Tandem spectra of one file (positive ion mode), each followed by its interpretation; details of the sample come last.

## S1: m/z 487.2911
86.0967:47[C5H12N+] 105.0692:83[C8H9+] 116.0722:66 117.0572:55 120.0783:95 128.0637:54 129.0694:59[C10H9+] 130.0641:58[C9H8N+] 131.0711:36 132.0808:327[C9H10N+] 133.0846:42 145.0862:53[C7H13O3+] 146.0958:38 188.1429:534[C13H18N+] 189.1450:86 215.1390:999[C10H19N2O3+] 216.1431:100 217.1642:35 229.1331:121[C14H17N2O+] 245.1647:249[C15H21N2O+] 257.1295:48 272.1594:53[C12H22N3O4+] 273.1595:426[C16H21N2O2+] 274.1612:96 374.2064:406[C20H28N3O4+] 375.2116:117 441.2870:78[C25H37N4O3+ loss of CH2O2] 487.2914:369[C26H39N4O5+ precursor]
Assignment: Ion C26H39N4O5+, likely [M+H]+ of C26H38N4O5; structure open. RT = 178 s

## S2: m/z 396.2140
84.0798:68[C5H10N+] 86.0958:148[C5H12N+] 126.0910:98[C7H12NO+] 154.0688:61 154.1250:422 183.0921:73[C12H11N2+] 185.1082:79[C12H13N2+] 194.1182:319[C11H16NO2+] 195.0922:63[C13H11N2+] 195.1185:80[C15H15+] 195.1532:115 212.1182:393[C13H14N3+] 213.1196:82 223.1449:999[C12H19N2O2+] 224.1498:157 229.1551:368[C11H21N2O3+] 230.1601:70 251.1412:191 269.1505:196 279.1350:504[C14H19N2O4+] 280.1368:79 284.1312:102 325.2052:153 350.2101:231[C18H28N3O4+ loss of CH2O2] 353.1953:206 354.2072:61 394.2325:91 396.2174:180
Assignment: Ion C19H30N3O6+, likely [M+H]+ of C19H29N3O6; structure open. This scan alone may not settle the call. RT = 182 s

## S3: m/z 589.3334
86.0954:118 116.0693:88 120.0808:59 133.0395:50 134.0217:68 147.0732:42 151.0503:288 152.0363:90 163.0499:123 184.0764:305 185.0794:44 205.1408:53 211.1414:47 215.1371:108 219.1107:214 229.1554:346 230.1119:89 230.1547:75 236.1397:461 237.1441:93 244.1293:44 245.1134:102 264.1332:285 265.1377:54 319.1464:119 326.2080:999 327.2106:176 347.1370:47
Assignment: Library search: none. Formula: undetermined. By mass alone: 120.0808 C8H10N+, 116.0693 C5H10NO2+, 86.0954 C5H12N+. RT = 183 s

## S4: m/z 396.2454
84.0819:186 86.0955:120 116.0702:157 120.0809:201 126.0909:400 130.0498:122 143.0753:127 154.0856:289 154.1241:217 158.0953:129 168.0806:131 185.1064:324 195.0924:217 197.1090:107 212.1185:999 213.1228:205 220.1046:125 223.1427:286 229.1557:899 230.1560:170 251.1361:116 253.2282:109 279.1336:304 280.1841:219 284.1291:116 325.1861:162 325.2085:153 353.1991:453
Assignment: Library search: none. Formula: undetermined. By mass alone: 154.1241 C9H16NO+, 120.0809 C8H10N+, 116.0702 C5H10NO2+, 86.0955 C5H12N+, 84.0819 C5H10N+. Often a marker: 120.0809 (phenylalanine immonium), 84.0819 (lysine or pipecolate immonium); isomers are possible. RT = 184 s

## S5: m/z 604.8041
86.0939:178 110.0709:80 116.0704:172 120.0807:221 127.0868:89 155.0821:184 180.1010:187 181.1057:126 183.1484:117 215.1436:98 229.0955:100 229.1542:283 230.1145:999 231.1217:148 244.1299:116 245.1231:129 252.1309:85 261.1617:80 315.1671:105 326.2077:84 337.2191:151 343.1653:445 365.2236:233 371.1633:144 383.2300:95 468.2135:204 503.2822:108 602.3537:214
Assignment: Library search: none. Formula: undetermined. By mass alone: 120.0807 C8H10N+, 116.0704 C5H10NO2+. Often a marker: 120.0807 (phenylalanine immonium); isomers are possible. RT = 184 s

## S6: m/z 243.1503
84.0412:29 91.0528:94[C7H7+] 98.0491:29 103.0545:69[C8H7+] 121.0748:285[C7H9N2+] 122.0817:212 123.0891:50 130.0595:32 133.0775:64 134.0824:199 147.0925:46[C9H11N2+ loss of C6H8O] 149.1141:60 152.0948:110 154.0621:29 154.0947:37 156.0782:91 169.0097:35 193.1060:46 195.1075:40 198.1184:45 202.0895:49 209.1113:52 211.1208:65[C14H15N2+ loss of CH4O] 213.1385:87[C14H17N2+ loss of CH2O] 216.1367:39[C14H18NO+ loss of HCN] 225.1386:185[C15H17N2+ loss of H2O] 226.1314:45 243.1489:999[C15H19N2O+ precursor]
Assignment: Best ion formula, uncertain: C15H19N2O+. RT = 185 s

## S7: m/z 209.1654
82.0644:12[C5H8N+] 86.0975:37[C5H12N+] 94.0634:11[C6H8N+] 98.0386:14 115.1029:21 117.0926:24 121.1057:14 123.0874:16 124.0924:10 133.0750:15 134.0836:39 135.0931:125[C8H11N2+ loss of C4H10O] 136.0954:26 146.0832:9 153.0284:13 153.1019:213[C8H13N2O+ loss of C4H8] 154.1021:43 165.1038:13 167.1447:11 179.1532:14[C11H19N2+ loss of CH2O] 180.1175:14 183.1451:16 185.1249:12 189.1407:16 191.1542:128[C12H19N2+ loss of H2O] 192.1586:27 193.1617:9 209.1647:999[C12H21N2O+ precursor]
Assignment: Ion C12H21N2O+, likely [M+H]+ of C12H20N2O; structure open. RT = 186 s

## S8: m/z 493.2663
84.0658:24 120.0584:29 120.0813:47[C8H10N+] 124.0739:33 136.0725:34 138.0553:69[C7H8NO2+] 140.0723:24 152.0698:35 154.1235:81[C9H16NO+] 182.1183:26 194.1183:999[C11H16NO2+] 195.1235:123 215.1393:91[C10H19N2O3+] 223.1436:523[C12H19N2O2+] 224.1439:37 229.1573:85[C16H21O+] 230.1578:25 241.0987:27 251.1418:94[C18H19O+] 269.1470:137 279.1350:723[C14H19N2O4+] 280.1391:85 348.1940:172 349.1993:47 376.1895:238 377.1905:70 447.2600:108[C23H35N4O5+ loss of CH2O2] 493.2670:158
Assignment: Ion C24H37N4O7+, likely [M+H]+ of C24H36N4O7; structure open. RT = 186 s

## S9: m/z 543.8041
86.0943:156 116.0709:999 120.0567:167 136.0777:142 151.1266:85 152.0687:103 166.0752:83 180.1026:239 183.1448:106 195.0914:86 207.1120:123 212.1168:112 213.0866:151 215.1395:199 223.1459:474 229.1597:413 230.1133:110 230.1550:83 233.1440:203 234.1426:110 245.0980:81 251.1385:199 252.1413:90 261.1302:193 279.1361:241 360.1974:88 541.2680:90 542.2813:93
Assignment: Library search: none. Formula: undetermined. By mass alone: 116.0709 C5H10NO2+. RT = 186 s

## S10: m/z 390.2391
86.0953:70[C5H12N+] 91.0539:44[C7H7+] 105.0709:58[C8H9+] 117.0697:33 118.0883:32 119.0743:47 120.0803:188[C8H10N+] 121.0836:38 129.0722:39 130.0650:81[C9H8N+] 131.0726:36 132.0800:400[C9H10N+] 143.0839:43[C11H11+] 146.0982:40 159.1008:66[C8H15O3+] 171.1143:41[C8H15N2O2+] 188.1142:45 188.1437:999[C13H18N+] 189.1477:99 231.1470:73[C14H19N2O+] 232.1510:31 233.1357:33 245.1651:190[C15H21N2O+] 273.1576:322[C16H21N2O2+] 274.1634:53 277.1554:944 278.1572:125 390.2388:425[C21H32N3O4+ precursor]
Assignment: Best ion formula, uncertain: C21H32N3O4+. RT = 188 s

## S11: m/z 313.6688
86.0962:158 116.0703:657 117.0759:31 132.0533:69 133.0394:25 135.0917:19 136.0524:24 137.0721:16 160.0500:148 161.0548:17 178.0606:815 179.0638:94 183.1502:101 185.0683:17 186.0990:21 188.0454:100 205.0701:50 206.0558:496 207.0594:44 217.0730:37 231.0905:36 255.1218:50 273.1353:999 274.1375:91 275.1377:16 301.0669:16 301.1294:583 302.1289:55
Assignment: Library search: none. Formula: undetermined. By mass alone: 86.0962 C5H12N+. Often a marker: 86.0962 (leucine or isoleucine immonium); isomers are possible. RT = 189 s

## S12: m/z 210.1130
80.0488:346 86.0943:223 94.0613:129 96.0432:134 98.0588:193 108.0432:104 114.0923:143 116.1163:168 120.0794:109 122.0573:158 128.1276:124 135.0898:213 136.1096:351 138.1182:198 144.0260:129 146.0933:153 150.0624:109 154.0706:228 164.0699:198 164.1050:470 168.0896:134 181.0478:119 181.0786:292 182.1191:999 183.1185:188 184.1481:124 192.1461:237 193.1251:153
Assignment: Composition C11H16NO3+; not identified further. RT = 190 s

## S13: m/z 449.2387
86.0959:107[C5H12N+] 116.0727:92 123.0531:101 129.1040:76 138.0831:68 169.1331:159[C9H17N2O+] 179.1186:773[C10H15N2O+] 180.1196:116 183.1102:68[C4H15N4O4+] 187.1081:82[C8H15N2O3+] 207.1424:71 208.1546:74[C9H22NO4+] 213.1207:68[C5H17N4O5+] 215.1399:937[C10H19N2O3+] 216.1399:225[C14H18NO+] 229.1529:153[C11H21N2O3+] 235.1065:999[C12H15N2O3+] 235.1398:192[C8H19N4O4+] 236.1156:119 263.1397:77[C14H19N2O3+] 300.1072:71 301.1211:73 332.1589:79[C17H22N3O4+] 348.1673:80 403.2290:71 446.2725:153 447.2509:135 449.2375:94[C22H33N4O6+ precursor]
Assignment: Ion C22H33N4O6+, likely [M+H]+ of C22H32N4O6; structure open. RT = 191 s

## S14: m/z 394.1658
79.0526:143[C6H7+] 91.0544:195[C7H7+] 103.0379:395[C4H7O3+] 103.0518:259 107.0505:270[C7H7O+] 116.0680:189 154.0649:171[C11H8N+] 155.0733:340 156.0801:494[C11H10N+] 167.0711:222[C9H11O3+] 168.0851:195[C5H14NO5+] 180.0833:224 244.1299:147 246.1246:151 292.1368:303 293.1371:255 304.1350:843[C20H18NO2+ loss of C3H6O3] 316.1300:415 317.1384:149[C18H21O5+ loss of C5H3N] 330.1529:259 331.1568:154 334.1458:999[C21H20NO3+ loss of C2H4O2] 335.1439:239 346.1448:182[C22H20NO3+ loss of CH4O2] 358.1465:204[C23H20NO3+ loss of 2 H2O] 376.1557:263[C23H22NO4+ loss of H2O] 392.2358:259 394.1645:689[C23H24NO5+ precursor]
Assignment: Best ion formula, uncertain: C23H24NO5+. RT = 193 s

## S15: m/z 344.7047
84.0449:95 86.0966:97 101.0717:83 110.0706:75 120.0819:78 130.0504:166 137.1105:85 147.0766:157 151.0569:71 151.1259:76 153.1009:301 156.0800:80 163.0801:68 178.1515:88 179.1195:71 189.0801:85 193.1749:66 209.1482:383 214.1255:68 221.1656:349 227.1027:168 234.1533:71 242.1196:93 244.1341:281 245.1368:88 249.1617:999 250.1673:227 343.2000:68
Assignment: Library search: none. Formula: undetermined. By mass alone: 101.0717 C4H9N2O+, 86.0966 C5H12N+, 84.0449 C4H6NO+. RT = 194 s

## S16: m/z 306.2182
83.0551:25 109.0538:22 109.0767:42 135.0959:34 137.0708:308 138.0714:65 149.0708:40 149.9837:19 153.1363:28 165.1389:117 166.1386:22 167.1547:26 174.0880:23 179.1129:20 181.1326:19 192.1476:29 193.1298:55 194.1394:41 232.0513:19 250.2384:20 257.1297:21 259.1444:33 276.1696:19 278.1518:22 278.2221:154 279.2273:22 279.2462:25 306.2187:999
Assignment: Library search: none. Candidate ion formulas, none certain: C17H28N3O2+ 0.30. Losses from the precursor: CO to 278.2221. By mass alone: 167.1547 C10H19N2+, 165.1389 C10H17N2+, 109.0767 C6H9N2+. RT = 194 s

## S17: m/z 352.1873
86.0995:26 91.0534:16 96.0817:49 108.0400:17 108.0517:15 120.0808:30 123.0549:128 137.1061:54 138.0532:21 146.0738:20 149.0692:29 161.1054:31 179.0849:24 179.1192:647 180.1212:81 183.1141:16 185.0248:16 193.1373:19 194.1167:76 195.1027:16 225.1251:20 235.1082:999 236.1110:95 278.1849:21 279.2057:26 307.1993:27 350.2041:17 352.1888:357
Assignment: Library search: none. Candidate ion formulas, none certain: C17H26N3O5+ 0.17. RT = 194 s

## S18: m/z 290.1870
86.0966:42[C5H12N+] 110.0698:106[C5H8N3+] 116.0692:156[C5H10NO2+] 120.0803:20[C8H10N+] 137.0701:22[C7H9N2O+] 148.0420:18 148.0867:28[C8H10N3+] 150.0889:23 151.0520:21 159.0927:22[C10H11N2+] 164.0811:45[C8H10N3O+] 168.0548:43 176.0815:28[C9H10N3O+] 177.0917:34[C11H13O2+] 178.0735:18 204.0775:79[C10H10N3O2+ loss of C6H14] 205.0882:40 206.1309:23 208.1441:29[C11H18N3O+ loss of C5H6O] 218.1529:46[C14H20NO+ loss of C2H4N2O] 223.1521:53 247.1297:100 248.1384:489[C13H18N3O2+ loss of C3H6] 249.1447:35 251.1526:69 262.1886:18 288.1396:21 290.1881:999[C16H24N3O2+ precursor]
Assignment: Best ion formula, uncertain: C16H24N3O2+. RT = 197 s

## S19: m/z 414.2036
112.0633:85 130.0627:311 136.1125:130[C9H14N+] 138.1109:66 142.0689:79 146.0622:135 148.0756:75[C9H10NO+] 169.0734:202 170.0805:71[C8H12NO3+] 172.1393:133 182.1172:88[C10H16NO2+] 183.1139:92[C9H15N2O2+] 188.0721:302[C11H10NO2+] 197.1045:108 209.1226:101 215.0800:276[C12H11N2O2+] 221.1272:72[C12H17N2O2+] 255.1165:110[C20H15+] 299.1263:72[C18H19O4+] 300.1286:67 340.2015:96[C20H26N3O2+ loss of C2H2O3] 342.2202:89[C20H28N3O2+ loss of C2O3] 368.1961:393[C21H26N3O3+ loss of CH2O2] 369.1830:80[C21H25N2O4+ loss of CH3NO] 370.2187:126 386.2108:339[C21H28N3O4+ loss of CO] 387.2100:116 414.2025:999[C22H28N3O5+ precursor]
Assignment: Best ion formula, uncertain: C22H28N3O5+. This scan alone may not settle the call. RT = 198 s

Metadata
Study organism: Escherichia coli
Mass spectrometer: maXis 4G
Study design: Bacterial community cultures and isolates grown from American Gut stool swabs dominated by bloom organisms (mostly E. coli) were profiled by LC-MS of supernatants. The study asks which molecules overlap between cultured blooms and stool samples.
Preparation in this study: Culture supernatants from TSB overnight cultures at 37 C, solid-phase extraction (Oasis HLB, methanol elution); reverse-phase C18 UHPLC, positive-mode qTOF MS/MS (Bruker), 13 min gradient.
Medium: tryptic soy broth
Material: culture supernatant
Extract: solid-phase extraction, methanol eluate
Project: AMG Bloom Attack
